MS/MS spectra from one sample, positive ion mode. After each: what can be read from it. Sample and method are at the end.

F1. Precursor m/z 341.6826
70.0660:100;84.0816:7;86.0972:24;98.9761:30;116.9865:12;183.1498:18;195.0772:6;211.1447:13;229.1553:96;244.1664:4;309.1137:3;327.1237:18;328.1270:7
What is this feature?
By mass alone: 86.0972 C5H12N+, 84.0816 C5H10N+. Possible markers: 86.0972 (leucine or isoleucine immonium). Retention 434 s.

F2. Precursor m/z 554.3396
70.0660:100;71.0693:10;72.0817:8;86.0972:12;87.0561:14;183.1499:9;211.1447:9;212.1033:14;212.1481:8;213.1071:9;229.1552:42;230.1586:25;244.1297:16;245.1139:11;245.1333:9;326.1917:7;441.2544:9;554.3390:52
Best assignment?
C26H45N6O7+; most likely C26H44N6O7 as [M+H]+. No structure assigned. The selected precursor is its M+1 isotope peak. (p = 0.88). Retention 411 s.

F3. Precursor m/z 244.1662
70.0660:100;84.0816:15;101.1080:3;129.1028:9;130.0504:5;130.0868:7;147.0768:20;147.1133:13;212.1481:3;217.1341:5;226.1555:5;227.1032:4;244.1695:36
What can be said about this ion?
C11H22N3O3+; most likely C11H21N3O3 as [M+H]+. No structure assigned. (p = 0.87). Retention 428 s.
Peaks:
70.0660 C4H8N+
84.0816 C5H10N+
129.1028 C6H13N2O+
130.0504 C5H8NO3+
130.0868 C6H12NO2+
147.0768 C5H11N2O3+ loss of C6H11N
147.1133 C6H15N2O2+ loss of C5H7NO
226.1555 C11H20N3O2+ loss of H2O
Structure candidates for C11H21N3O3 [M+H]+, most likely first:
10% prolyllysine, NCCCCC(NC(=O)C1CCCN1)C(=O)O
8% N6-Prolyl-Lysine, NC(CCCCNC(=O)C1CCCN1)C(=O)O
82% other

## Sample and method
Organism: Pseudomonas frederiksbergensis
Acquired on: Q Exactive
Study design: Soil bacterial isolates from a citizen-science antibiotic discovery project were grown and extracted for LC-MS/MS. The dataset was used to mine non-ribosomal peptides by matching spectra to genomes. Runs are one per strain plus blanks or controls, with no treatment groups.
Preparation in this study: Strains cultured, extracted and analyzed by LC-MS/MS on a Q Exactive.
Strain: OS210
Dataset: Tiny Earth JGI strains Batch 1
Tags: Tiny Earth, JGI, Antibiotic Discovery
